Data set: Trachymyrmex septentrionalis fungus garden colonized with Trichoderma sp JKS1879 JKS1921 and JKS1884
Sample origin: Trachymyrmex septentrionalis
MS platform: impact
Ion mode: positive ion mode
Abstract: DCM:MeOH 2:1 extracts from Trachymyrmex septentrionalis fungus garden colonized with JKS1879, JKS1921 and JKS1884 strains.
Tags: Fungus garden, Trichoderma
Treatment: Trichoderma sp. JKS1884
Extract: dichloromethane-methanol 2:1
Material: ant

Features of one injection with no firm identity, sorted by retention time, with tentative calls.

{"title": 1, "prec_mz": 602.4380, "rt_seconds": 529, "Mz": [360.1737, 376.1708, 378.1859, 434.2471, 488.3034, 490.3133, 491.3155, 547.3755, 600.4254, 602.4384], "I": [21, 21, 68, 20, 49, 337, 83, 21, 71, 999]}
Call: Ion formula probably C34H61NNaO6+. This scan alone may not settle the call.
Peak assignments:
  m/z 488.3034 C26H43NNaO6+
  m/z 490.3133 C26H45NNaO6+
  m/z 602.4384 precursor

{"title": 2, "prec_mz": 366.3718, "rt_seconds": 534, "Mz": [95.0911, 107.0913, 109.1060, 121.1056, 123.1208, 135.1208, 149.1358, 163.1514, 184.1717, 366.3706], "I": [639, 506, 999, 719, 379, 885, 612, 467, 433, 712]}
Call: No confident formula. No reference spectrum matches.

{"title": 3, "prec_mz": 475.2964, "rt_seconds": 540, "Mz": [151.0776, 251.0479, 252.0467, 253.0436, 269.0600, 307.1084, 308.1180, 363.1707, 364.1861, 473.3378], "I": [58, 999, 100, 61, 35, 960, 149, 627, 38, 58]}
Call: Ion formula probably C28H44O4P+. This scan alone may not settle the call.

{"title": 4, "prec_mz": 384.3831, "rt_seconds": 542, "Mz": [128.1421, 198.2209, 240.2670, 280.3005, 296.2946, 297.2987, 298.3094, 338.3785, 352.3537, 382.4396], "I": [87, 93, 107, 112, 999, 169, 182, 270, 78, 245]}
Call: Composition C24H50NO2+; not identified further. This scan alone may not settle the call.
Peak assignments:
  m/z 280.3005 C19H38N+
  m/z 296.2946 C19H38NO+
  m/z 338.3785 C23H48N+

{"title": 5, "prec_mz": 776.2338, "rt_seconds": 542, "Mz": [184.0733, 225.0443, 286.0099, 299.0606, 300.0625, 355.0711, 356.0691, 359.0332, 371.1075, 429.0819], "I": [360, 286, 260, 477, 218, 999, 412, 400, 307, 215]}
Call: Reads as siloxane background ion.

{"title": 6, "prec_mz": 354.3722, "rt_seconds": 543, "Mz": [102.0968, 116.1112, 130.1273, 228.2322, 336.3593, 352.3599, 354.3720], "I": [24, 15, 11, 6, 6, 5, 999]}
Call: Ion formula probably C23H48NO+. This scan alone may not settle the call.

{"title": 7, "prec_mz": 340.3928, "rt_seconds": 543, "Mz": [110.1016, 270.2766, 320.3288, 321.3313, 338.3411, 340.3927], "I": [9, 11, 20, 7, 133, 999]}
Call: Ion formula probably C23H50N+. This scan alone may not settle the call.

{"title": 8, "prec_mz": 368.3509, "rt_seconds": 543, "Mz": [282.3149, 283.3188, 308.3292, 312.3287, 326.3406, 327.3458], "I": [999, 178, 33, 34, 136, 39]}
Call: Composition C23H46NO2+; not identified further. This scan alone may not settle the call.
Peak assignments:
  m/z 282.3149 C19H40N+

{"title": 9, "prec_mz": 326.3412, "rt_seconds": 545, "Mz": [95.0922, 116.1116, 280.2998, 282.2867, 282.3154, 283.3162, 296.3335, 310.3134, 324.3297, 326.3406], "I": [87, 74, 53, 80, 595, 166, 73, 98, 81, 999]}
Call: Precursor loses CH2O to 296.3335. Ranked ion formulas (unconfirmed): C21H44NO+ 0.72. Top candidate: [M+H]+ of C21H43NO. Under C21H44NO+: peaks explained: 310.3134 C20H40NO+, 296.3335 C20H42N+, 282.3154 C19H40N+, 280.2998 C19H38N+. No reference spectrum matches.

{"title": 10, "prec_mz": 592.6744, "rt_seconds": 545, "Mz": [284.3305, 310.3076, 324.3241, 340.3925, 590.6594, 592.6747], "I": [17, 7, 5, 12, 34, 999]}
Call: Composition C41H86N+; not identified further.

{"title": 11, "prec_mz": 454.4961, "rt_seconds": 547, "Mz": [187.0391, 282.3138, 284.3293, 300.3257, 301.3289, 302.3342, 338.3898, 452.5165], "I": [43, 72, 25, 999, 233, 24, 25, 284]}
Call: Ion formula probably C30H64NO+.
Peak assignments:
  m/z 300.3257 C19H42NO+

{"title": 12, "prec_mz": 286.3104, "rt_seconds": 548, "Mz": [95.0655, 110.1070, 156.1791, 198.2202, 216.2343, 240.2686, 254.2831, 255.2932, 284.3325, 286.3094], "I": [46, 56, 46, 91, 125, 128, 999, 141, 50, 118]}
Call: Composition C18H40NO+; not identified further. This scan alone may not settle the call.

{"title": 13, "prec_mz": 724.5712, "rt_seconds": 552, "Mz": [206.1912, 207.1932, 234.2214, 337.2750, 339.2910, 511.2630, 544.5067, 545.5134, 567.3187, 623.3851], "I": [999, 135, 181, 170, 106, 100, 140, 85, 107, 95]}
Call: Tentatively the lipid HexCer 36:3;O2 (C42H77NO8, [M+H]+).
Peak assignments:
  m/z 206.1912 C14H24N+
  m/z 234.2214 C16H28N+
  m/z 337.2750 C21H37O3+
  m/z 339.2910 C21H39O3+

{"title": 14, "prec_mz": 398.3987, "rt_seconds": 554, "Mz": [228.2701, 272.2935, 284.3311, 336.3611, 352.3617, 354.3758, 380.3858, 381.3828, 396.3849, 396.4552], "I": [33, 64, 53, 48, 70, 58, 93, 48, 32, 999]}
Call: Ion formula probably C25H52NO2+. Some main peaks are unassigned, so the spectrum may be mixed.

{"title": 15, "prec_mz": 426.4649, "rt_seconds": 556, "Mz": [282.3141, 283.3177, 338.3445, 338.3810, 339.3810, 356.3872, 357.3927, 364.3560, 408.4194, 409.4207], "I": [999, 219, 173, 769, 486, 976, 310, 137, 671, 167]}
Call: Ion formula probably C28H60NO+.

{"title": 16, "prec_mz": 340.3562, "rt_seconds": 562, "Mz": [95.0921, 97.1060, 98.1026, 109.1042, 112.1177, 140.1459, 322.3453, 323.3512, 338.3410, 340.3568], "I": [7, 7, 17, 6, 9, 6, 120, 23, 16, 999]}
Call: Composition C22H46NO+; not identified further. This scan alone may not settle the call.

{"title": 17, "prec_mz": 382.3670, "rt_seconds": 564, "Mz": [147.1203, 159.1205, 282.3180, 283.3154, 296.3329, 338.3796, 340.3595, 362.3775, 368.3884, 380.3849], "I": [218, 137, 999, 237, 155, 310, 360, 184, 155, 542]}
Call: Ion formula probably C24H48NO2+.

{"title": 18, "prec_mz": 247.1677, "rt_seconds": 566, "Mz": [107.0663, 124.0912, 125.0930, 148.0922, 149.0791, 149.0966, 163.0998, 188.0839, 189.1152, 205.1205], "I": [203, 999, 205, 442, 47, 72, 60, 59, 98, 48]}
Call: Ion formula probably C12H19N6+. This scan alone may not settle the call. Some main peaks are unassigned, so the spectrum may be mixed.

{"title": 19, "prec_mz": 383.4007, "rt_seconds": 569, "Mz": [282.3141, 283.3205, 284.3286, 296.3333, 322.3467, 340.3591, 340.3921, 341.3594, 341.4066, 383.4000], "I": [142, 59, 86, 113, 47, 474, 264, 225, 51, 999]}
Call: Ion formula probably C24H51N2O+. This scan alone may not settle the call.

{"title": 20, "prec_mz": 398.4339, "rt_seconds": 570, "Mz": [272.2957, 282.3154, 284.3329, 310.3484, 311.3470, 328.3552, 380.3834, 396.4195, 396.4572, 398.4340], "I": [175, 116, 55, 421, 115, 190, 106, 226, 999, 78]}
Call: Ion formula probably C26H56NO+.

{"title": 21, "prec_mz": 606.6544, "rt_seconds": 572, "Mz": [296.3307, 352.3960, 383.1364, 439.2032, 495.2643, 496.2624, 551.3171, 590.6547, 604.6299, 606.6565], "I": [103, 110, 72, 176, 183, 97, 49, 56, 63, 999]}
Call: No confident formula. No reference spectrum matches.

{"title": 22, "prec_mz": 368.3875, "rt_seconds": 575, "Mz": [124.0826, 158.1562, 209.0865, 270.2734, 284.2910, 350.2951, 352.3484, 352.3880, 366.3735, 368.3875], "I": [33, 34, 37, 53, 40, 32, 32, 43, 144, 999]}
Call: Ion formula probably C24H50NO+. This scan alone may not settle the call.

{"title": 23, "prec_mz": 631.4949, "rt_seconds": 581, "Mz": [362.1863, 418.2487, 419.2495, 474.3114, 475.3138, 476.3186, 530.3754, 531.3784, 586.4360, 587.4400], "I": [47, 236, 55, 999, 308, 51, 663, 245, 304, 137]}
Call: Ion formula probably C37H68NaO6+. This scan alone may not settle the call. Some main peaks are unassigned, so the spectrum may be mixed.

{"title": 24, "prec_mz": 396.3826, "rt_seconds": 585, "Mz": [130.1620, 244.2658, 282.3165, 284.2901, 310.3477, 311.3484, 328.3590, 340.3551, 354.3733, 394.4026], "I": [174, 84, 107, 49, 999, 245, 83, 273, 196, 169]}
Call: Ion C25H50NO2+, likely [M+H]+ of C25H49NO2; structure open.
Peak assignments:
  m/z 244.2658 C15H34NO+
  m/z 282.3165 C19H40N+
  m/z 310.3477 C21H44N+
  m/z 328.3590 C21H46NO+
  m/z 354.3733 C23H48NO+

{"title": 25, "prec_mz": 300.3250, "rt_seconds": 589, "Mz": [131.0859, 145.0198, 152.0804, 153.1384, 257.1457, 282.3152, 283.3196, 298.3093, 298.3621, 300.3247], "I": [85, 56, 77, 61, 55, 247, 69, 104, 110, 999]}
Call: Precursor loses H2O to 282.3152. No confident formula. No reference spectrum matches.

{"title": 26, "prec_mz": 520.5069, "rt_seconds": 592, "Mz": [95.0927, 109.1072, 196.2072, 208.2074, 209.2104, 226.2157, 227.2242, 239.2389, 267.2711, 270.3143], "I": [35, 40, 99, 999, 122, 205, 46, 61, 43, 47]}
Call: Ion formula probably C34H66NO2+. This scan alone may not settle the call.
Peak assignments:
  m/z 196.2072 C13H26N+
  m/z 208.2074 C14H26N+
  m/z 239.2389 C16H31O+
  m/z 267.2711 C18H35O+

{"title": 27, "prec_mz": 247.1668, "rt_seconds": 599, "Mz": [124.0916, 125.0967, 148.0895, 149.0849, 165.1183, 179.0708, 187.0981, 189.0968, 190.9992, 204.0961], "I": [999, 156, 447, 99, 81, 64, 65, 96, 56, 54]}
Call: Composition C12H19N6+; not identified further. This scan alone may not settle the call. Some main peaks are unassigned, so the spectrum may be mixed.

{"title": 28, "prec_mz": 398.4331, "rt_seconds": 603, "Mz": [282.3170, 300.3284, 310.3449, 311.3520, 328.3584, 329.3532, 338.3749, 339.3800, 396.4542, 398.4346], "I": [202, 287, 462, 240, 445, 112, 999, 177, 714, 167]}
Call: Ion formula probably C26H56NO+. This scan alone may not settle the call.

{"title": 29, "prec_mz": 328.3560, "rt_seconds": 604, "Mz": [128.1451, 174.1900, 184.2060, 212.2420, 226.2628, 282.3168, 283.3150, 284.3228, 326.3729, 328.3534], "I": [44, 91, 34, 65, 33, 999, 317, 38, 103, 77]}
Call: Ion formula probably C21H46NO+. The call may need more than this one scan.
Peak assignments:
  m/z 128.1451 C8H18N+
  m/z 282.3168 C19H40N+

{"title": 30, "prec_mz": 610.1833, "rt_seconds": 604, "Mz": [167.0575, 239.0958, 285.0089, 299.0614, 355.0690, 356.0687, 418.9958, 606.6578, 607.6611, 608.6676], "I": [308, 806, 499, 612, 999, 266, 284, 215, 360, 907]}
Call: Reads as siloxane background ion. This scan alone may not settle the call.

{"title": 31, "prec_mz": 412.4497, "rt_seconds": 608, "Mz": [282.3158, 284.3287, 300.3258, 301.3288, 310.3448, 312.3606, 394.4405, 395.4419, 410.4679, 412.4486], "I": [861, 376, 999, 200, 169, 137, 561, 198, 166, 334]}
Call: Ion formula probably C27H58NO+.
Peak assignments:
  m/z 282.3158 C19H40N+
  m/z 300.3258 C19H42NO+
  m/z 394.4405 C27H56N+
  m/z 412.4486 precursor

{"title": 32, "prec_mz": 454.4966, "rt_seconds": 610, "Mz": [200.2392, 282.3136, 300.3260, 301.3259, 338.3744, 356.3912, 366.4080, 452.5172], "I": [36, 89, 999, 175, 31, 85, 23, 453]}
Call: Ion formula probably C30H64NO+.
Peak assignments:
  m/z 300.3260 C19H42NO+
  m/z 356.3912 C23H50NO+

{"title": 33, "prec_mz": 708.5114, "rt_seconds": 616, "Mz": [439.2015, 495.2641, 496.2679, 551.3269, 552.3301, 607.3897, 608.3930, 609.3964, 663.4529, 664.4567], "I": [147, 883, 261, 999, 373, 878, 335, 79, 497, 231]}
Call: Ranked ion formulas (unconfirmed): C37H75NO9P+ 0.11. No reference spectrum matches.

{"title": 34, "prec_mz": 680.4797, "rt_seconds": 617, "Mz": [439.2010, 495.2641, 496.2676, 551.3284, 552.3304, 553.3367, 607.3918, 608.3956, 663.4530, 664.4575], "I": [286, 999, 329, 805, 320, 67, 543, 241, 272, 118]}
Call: Ion formula probably C42H67NO4P+. Class: Organic phosphoric acids and derivatives.
Peak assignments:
  m/z 551.3284 C34H48O4P+
  m/z 607.3918 C38H56O4P+
  m/z 663.4530 C42H64O4P+
